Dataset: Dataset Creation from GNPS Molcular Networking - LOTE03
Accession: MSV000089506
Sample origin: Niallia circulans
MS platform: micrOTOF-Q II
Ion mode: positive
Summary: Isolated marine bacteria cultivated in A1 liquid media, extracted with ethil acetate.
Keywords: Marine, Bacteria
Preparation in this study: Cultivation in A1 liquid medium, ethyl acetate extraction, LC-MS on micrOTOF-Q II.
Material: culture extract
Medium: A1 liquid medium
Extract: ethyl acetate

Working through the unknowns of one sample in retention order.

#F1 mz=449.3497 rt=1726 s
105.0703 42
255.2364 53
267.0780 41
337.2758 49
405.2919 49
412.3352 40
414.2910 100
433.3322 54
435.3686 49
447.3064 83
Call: Fragments with one fitting formula: 105.0703 C8H9+.

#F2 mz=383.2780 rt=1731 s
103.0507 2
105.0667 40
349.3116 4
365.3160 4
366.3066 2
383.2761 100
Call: Ion formula probably C20H40NaO5+. Another ion of the same compound would help confirm this. Confidence 0.72.

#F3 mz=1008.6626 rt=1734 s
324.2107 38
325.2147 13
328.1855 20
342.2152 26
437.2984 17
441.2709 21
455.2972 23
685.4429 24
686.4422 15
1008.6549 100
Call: Ion formula probably C51H90N7O13+. Confidence 0.68.
Possible structures for C51H89N7O13 [M+H]+ (probability): 0.30 Surfactin A, CC(C)CCCCCCCC1CC(=O)NC(CCC(=O)O)C(=O)NC(CC(C)C)C(=O)NC(CC(C)C)C(=O)NC(C(C)C)C(=O)NC(CC(=O)O)C(=O)NC(CC(C)C)C(=O)NC(CC(C)C)C(=O)O1; 0.13 Gageostatin C, CCC(C)CC(C)CCCC=CC(=O)NC(CCC(=O)O)C(=O)NC(CC(C)C)C(=O)NC(CC(C)C)C(=O)NC(C(=O)NC(CC(=O)O)C(=O)NC(CC(C)C)C(=O)NC(CC(C)C)C(=O)O)C(C)C; 0.04 CCC(C)CCCCCCC1CC(=O)NC(CCC(=O)O)C(=O)NC(CC(C)C)C(=O)NC(CC(C)C)C(=O)NC(C(C)C)C(=O)NC(CC(=O)O)C(=O)NC(CC(C)C)C(=O)NC(CC(C)C)C(=O)O1; 0.53 something else

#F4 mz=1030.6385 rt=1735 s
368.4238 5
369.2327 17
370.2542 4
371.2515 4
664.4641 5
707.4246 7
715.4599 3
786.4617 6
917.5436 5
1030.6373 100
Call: C51H89N7NaO13+; most likely C51H89N7O13 as [M+Na]+. No structure assigned. Another ion of the same compound would help confirm this. Confidence 0.86.
Peak assignments: m/z 1030.6373 C51H89N7NaO13+ precursor; m/z 368.4238 C25H54N+

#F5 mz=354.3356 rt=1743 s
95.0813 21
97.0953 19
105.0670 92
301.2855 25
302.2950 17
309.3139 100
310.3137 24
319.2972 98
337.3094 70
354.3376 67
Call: The ion is C22H44NO2+. This scan alone may not settle the call.

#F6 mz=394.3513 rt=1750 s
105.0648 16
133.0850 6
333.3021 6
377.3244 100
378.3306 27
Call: Precursor loses NH3 to 377.3244. Tentative formulas, best first: C25H48NS+ (score 0.19, explains 43%).

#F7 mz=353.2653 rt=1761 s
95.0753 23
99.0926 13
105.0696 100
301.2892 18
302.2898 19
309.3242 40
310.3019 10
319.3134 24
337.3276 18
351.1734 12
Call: Fragments with one fitting formula: 105.0696 C8H9+, 99.0926 C5H11N2+.

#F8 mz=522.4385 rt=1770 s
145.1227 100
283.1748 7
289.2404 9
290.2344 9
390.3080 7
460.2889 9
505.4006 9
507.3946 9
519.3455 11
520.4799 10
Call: Tentatively 1,6,11,16,21,26,31-heptaoxacyclopentatriacontane, C1CCOCCCCOCCCCOCCCCOCCCCOCCCCOCCCCOC1 (C28H56O7, [M+NH4]+). This scan alone may not settle the call. Confidence 0.58.
Peak assignments: m/z 290.2344 C15H32NO4+; m/z 283.1748 C12H27O7+; m/z 145.1227 C8H17O2+
Possible structures for C28H56O7 [M+NH4]+ (probability): 0.58 1,6,11,16,21,26,31-heptaoxacyclopentatriacontane, C1CCOCCCCOCCCCOCCCCOCCCCOCCCCOCCCCOC1; 0.42 something else

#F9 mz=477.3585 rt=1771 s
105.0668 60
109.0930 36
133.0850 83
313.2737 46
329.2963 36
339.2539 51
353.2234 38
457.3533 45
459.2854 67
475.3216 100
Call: Precursor loses HF to 457.3533.

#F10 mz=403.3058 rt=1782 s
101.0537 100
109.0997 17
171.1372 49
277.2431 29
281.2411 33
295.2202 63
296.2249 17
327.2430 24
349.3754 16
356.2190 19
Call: Ion formula probably C22H43O6+. Some main peaks are unassigned, so the spectrum may be mixed.

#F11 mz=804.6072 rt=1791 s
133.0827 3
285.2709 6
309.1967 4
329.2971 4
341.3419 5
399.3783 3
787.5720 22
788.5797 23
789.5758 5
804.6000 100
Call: Ion formula probably C40H86NO14+. This scan alone may not settle the call.

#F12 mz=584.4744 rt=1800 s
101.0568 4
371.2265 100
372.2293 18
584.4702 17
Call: Ion formula probably C30H66NO9+. This spectrum alone may not be enough to confirm it. Confidence 0.53.
Peak assignments: m/z 584.4702 C30H66NO9+ precursor; m/z 371.2265 C16H35O9+
Possible structures for C30H62O9 [M+NH4]+ (probability): 0.30 CCCCCCCCCCCCCCOCCOCCOCCOCCOCCOCCOCCOCCO; 0.70 something else

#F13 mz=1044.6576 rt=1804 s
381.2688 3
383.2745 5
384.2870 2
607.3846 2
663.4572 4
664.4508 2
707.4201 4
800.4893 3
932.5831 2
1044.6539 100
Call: C52H91N7NaO13+; most likely C52H91N7O13 as [M+Na]+. No structure assigned. Confidence 0.75.
Peak assignments: m/z 1044.6539 C52H91N7NaO13+ precursor; m/z 381.2688 C16H37N4O6+

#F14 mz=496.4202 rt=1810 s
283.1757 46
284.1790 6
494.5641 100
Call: C26H58NO7+; most likely C26H54O7 as [M+NH4]+. No structure assigned.

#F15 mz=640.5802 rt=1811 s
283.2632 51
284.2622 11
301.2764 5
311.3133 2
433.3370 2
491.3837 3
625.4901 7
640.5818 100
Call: Tentative formulas, best first: C39H79NO3P+ (score 0.08, explains 45%).

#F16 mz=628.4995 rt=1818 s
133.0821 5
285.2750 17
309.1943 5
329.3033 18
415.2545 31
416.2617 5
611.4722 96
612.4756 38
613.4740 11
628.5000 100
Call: [M+NH4]+ of C32H66O10; a weak lead is CCCCCCCCCCCCCCOCCOCCOCCOCCOCCOCCOCCOCCOCCO or something close to it. Confidence 0.53.
Peak assignments: m/z 628.5000 C32H70NO10+ precursor; m/z 611.4722 C32H67O10+ loss of NH3; m/z 415.2545 C18H39O10+; m/z 329.3033 C20H41O3+
Possible structures for C32H66O10 [M+NH4]+ (probability): 0.53 CCCCCCCCCCCCCCOCCOCCOCCOCCOCCOCCOCCOCCOCCO; 0.47 something else

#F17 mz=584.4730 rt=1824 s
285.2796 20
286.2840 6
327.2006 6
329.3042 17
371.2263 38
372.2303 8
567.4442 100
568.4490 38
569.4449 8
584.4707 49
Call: [M+NH4]+ of C30H62O9; a weak lead is CCCCCCCCCCCCCCOCCOCCOCCOCCOCCOCCOCCOCCO or something close to it. Confidence 0.56.
Peak assignments: m/z 584.4707 C30H66NO9+ precursor; m/z 567.4442 C30H63O9+ loss of NH3; m/z 371.2263 C16H35O9+; m/z 327.2006 C14H31O8+; m/z 285.2796 C18H37O2+
Possible structures for C30H62O9 [M+NH4]+ (probability): 0.56 CCCCCCCCCCCCCCOCCOCCOCCOCCOCCOCCOCCOCCO; 0.44 something else

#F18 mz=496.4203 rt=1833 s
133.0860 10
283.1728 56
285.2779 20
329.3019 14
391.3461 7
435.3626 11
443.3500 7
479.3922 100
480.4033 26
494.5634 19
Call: Ion formula probably C26H58NO7+.

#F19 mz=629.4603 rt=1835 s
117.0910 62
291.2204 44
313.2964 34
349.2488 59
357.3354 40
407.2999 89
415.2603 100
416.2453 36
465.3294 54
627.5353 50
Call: Not annotated.

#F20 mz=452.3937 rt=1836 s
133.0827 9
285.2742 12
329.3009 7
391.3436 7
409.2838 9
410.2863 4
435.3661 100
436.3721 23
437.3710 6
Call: [M+NH4]+ of C24H50O6; a weak lead is CCCCCCCCCCCCCCOCCOCCOCCOCCOCCO or something close to it. Class: Organooxygen compounds. This scan alone may not settle the call. Confidence 0.59.
Peak assignments: m/z 435.3661 C24H51O6+ loss of NH3; m/z 391.3436 C22H47O5+ loss of C2H7NO
Possible structures for C24H50O6 [M+NH4]+ (probability): 0.59 CCCCCCCCCCCCCCOCCOCCOCCOCCOCCO; 0.41 something else

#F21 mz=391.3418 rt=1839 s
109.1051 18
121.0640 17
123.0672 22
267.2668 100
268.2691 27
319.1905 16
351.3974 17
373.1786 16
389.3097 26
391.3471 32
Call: The ion is C22H47O5+. Another ion of the same compound would help confirm this. Some main peaks are unassigned, so the spectrum may be mixed.

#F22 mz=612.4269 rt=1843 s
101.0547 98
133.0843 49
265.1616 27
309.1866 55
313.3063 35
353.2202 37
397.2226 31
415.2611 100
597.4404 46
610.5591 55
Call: Likely siloxane background ion. This scan alone may not settle the call. Confidence 0.93.

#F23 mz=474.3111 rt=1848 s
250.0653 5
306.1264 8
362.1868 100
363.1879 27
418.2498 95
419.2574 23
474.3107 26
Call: Ion formula probably C28H45NO3P+. Confidence 0.53.
Peak assignments: m/z 474.3107 C28H45NO3P+ precursor; m/z 419.2574 C24H38NO3P+•; m/z 418.2498 C24H37NO3P+ loss of C4H8; m/z 362.1868 C20H29NO3P+ loss of C8H16; m/z 306.1264 C16H21NO3P+ loss of C12H24
Possible structures for C28H44NO3P [M+H]+ (probability): 0.13 CC(C)(C)c1ccc(OP(N)(=O)Oc2ccc(C(C)(C)C)cc2C(C)(C)C)c(C(C)(C)C)c1 (in silico); 0.87 something else

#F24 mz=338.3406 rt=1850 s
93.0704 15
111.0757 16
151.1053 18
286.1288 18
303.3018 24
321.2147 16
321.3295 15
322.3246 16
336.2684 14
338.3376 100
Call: Fragments with one fitting formula: 93.0704 C7H9+.

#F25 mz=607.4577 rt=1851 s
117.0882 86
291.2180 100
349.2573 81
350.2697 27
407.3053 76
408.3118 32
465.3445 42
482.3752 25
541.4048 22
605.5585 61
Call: Likely siloxane background ion. This scan alone may not settle the call. Confidence 0.92.

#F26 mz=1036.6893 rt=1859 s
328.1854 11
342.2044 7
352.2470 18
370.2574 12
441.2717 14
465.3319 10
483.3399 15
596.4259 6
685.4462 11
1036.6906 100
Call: [M+H]+ of C53H93N7O13; a weak lead is Pumilacidin B, CC(C)CCCCCCCCCC1CC(=O)NC(CCC(=O)O)C(=O)NC(CC(C)C)C(=O)NC(CC(C)C)C(=O)NC(CC(C)C)C(=O)NC(CC(=O)O)C(=O)NC(CC(C)C)C(=O)NC(C(C)C)C(=O)O1 or something close to it. Confidence 0.51.

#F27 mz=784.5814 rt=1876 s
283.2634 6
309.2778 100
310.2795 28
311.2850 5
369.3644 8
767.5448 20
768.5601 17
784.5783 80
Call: C40H82NO13+; most likely C40H78O13 as [M+NH4]+. No structure assigned. Confidence 0.77.
Peak assignments: m/z 784.5783 C40H82NO13+ precursor; m/z 309.2778 C20H37O2+; m/z 283.2634 C18H35O2+
Possible structures for C40H78O13 [M+NH4]+ (probability): 0.20 CCCCCCCCC=CCCCCCCCC(=O)OCCOCCOCCOCCOCCOCCOCCOCCOCCOCCOCCO (in silico); 0.80 something else

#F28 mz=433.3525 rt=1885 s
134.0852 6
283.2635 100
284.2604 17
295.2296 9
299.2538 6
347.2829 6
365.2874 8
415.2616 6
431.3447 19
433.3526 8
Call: Ion formula probably C24H49O6+. Confidence 0.65.
Peak assignments: m/z 433.3526 C24H49O6+ precursor; m/z 283.2635 C18H35O2+ loss of C6H14O4
Possible structures for C24H48O6 [M+H]+ (probability): 0.20 2-[2-[2-(2-hydroxyethoxy)ethoxy]ethoxy]ethyl hexadecanoate, CCCCCCCCCCCCCCCC(=O)OCCOCCOCCOCCO; 0.80 something else

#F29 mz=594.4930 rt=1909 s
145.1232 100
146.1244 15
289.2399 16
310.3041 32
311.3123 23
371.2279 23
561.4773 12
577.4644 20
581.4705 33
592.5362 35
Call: Ion formula probably C32H68NO8+.

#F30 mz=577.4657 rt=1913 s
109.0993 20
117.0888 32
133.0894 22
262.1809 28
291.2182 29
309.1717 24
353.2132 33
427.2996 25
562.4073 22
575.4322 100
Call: Ion formula probably C32H65O8+. Another ion of the same compound would help confirm this.

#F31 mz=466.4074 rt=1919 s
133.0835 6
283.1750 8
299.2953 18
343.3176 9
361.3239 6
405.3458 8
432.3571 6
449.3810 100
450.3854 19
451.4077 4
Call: C25H56NO6+; most likely C25H52O6 as [M+NH4]+. No structure assigned. This scan alone may not settle the call. Confidence 0.71.
Peak assignments: m/z 449.3810 C25H53O6+ loss of NH3
Possible structures for C25H52O6 [M+NH4]+ (probability): 0.41 CCCCCCCCCCCCCCCOCCOCCOCCOCCOCCO; 0.59 something else

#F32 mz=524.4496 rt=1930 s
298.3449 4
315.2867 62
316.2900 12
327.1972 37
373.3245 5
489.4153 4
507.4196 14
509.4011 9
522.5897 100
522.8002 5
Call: Ion formula probably C28H62NO7+. Some main peaks are unassigned, so the spectrum may be mixed.

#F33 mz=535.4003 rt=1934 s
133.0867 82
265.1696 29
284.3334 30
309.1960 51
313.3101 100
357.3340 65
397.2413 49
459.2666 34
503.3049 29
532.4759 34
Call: Ion formula probably C32H55O6+. Some main peaks are unassigned, so the spectrum may be mixed.

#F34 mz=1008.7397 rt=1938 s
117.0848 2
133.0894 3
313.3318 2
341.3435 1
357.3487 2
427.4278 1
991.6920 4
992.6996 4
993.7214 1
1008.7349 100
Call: Ion formula probably C50H106NO18+. This scan alone may not settle the call.
